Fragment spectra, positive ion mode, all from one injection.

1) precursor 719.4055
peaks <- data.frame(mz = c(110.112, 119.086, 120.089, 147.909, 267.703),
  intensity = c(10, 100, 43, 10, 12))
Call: Candidate ion formulas, none certain: C45H55N2O6+, score 0.15. Small ions: 119.086 C9H11+. RT = 4.3 min CE 25.

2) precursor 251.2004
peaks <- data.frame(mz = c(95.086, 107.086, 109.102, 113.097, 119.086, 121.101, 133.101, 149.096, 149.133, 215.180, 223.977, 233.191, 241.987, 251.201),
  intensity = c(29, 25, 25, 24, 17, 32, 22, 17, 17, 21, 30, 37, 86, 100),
  assignment = c("C7H11+", "C8H11+", "C8H13+", "C7H13O+", "C9H11+", "C9H13+", "C10H13+", "C10H13O+", "C11H17+", "C16H23+", NA, "C16H25O+", NA, "precursor"))
Call: The ion is C16H27O2+. RT = 4.3 min CE 25.

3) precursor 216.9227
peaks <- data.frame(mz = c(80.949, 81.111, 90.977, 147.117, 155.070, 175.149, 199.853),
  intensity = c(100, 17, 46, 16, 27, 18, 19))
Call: Likely salt cluster ion: C2H2O4ClNa4+. RT = 4.2 min CE 25.

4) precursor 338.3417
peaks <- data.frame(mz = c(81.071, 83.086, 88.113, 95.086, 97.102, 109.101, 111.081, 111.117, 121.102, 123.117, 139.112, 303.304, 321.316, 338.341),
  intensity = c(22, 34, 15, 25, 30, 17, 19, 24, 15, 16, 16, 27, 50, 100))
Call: Losses from the precursor: NH3 to 321.316. Small ions: 139.112 C9H15O+, 121.102 C9H13+, 111.117 C8H15+, 111.081 C7H11O+, 109.101 C8H13+, 97.102 C7H13+, 95.086 C7H11+, 88.113 C5H14N+, 83.086 C6H11+, 81.071 C6H9+. RT = 4.1 min CE 25.

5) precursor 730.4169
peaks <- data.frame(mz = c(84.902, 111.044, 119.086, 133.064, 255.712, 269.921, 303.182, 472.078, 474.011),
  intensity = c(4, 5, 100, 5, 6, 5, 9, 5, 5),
  assignment = c(NA, "C6H7O2+", "C9H11+", NA, NA, NA, "C15H27O6+", NA, NA))
Call: Tentative composition C40H60NO11+. RT = 4.3 min CE 25.

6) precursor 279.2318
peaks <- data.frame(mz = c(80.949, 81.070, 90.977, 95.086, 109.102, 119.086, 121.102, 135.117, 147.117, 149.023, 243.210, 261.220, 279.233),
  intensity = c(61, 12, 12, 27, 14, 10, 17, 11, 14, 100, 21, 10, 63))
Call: The ion is C18H31O2+. This scan alone may not settle the call. The spectrum may be mixed. RT = 4.3 min CE 25.

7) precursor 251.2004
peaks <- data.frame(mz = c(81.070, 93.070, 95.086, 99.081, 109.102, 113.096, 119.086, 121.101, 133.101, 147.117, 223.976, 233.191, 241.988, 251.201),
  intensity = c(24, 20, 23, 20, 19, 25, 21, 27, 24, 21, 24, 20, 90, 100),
  assignment = c("C6H9+", "C7H9+", "C7H11+", "C6H11O+", "C8H13+", "C7H13O+", "C9H11+", "C9H13+", "C10H13+", "C11H15+", NA, "C16H25O+", NA, "precursor"))
Call: The ion is C16H27O2+. RT = 4.2 min CE 25.

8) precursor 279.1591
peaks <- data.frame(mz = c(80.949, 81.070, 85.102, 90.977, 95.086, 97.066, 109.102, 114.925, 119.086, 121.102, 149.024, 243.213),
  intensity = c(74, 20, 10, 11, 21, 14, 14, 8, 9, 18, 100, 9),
  assignment = c(NA, "C6H9+", "C6H13+", NA, "C7H11+", "C6H9O+", "C8H13+", NA, "C9H11+", "C9H13+", "C8H5O3+", NA))
Call: Likely formula C16H22O4 ([M+H]+, ion C16H23O4+). Class: Benzene and substituted derivatives. The spectrum may be mixed. RT = 4.3 min CE 25.
Possible structures for C16H22O4 [M+H]+ (probability): Dibutyl phthalate, CCCCOC(=O)c1ccccc1C(=O)OCCCC (13%); Diisobutyl phthalate, CC(C)COC(=O)c1ccccc1C(=O)OCC(C)C (5%); O=C1CCC2(CC1)OOC1(O2)C2CC3CC(C2)CC1C3 (4%); MEHP, CCCCC(CC)COC(=O)c1ccccc1C(=O)O (3%); none of these (75%)

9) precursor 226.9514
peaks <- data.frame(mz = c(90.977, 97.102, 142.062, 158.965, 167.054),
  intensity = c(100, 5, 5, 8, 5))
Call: Likely salt cluster ion: C3HO4F3Na3+. RT = 4.2 min CE 25.

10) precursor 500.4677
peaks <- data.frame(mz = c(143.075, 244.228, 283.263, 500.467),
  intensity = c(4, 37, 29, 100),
  assignment = c(NA, "C14H30NO2+", NA, "precursor"))
Call: Tentative composition C30H62NO4+. RT = 4.1 min CE 25.

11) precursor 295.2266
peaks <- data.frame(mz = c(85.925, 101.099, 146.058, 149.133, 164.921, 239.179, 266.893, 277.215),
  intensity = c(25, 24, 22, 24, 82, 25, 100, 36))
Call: Tentative composition C18H31O3+. This scan alone may not settle the call. Some main peaks are unassigned, so the spectrum may be mixed. The spectrum may be mixed. RT = 4.2 min CE 25.

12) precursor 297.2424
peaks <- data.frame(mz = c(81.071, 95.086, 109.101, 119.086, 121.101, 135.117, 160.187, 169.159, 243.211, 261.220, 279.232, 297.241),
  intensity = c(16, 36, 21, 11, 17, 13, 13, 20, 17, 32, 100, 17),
  assignment = c("C6H9+", "C7H11+", "C8H13+", "C9H11+", "C9H13+", "C10H15+", NA, "C11H21O+", "C18H27+", NA, NA, "precursor"))
Call: The ion is C18H33O3+. RT = 4.2 min CE 25.

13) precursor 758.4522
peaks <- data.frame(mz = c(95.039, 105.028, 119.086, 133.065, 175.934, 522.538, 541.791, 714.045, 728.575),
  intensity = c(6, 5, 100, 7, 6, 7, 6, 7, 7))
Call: Small ions: 133.065 C9H9O+, 119.086 C9H11+. RT = 4.3 min CE 25.

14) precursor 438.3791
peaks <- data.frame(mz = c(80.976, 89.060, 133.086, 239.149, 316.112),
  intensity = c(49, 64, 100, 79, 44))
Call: Tentative composition C23H52NO6+. RT = 4.2 min CE 25.

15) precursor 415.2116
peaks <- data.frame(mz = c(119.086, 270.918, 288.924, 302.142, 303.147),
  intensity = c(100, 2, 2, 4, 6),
  assignment = c("C9H11+", NA, NA, NA, NA))
Call: Tentative composition C24H31O6+. RT = 4.3 min CE 25.
Possible structures (probability): Schizandrin, COc1cc2c(c(OC)c1OC)-c1c(cc(OC)c(OC)c1OC)CC(C)(O)C(C)C2 as [M+H-H2O]+ (30%); CCc1ccc(C2OC3COC(c4ccc(CC)cc4)OC3C(C(O)CO)O2)cc1 as [M+H]+ (3%); none of these (67%)

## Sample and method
Organism or sample type: Homo sapiens
MS platform: Thermo Q Exactive Orbitrap
Extract: methanol-chloroform lipid extraction
Genotype: STBD1 knockdown (shSTBD1)
Medium: DMEM with 10% fetal bovine serum
Strain: RCC4
Method: positive ion mode
Material: renal cancer cells
Title: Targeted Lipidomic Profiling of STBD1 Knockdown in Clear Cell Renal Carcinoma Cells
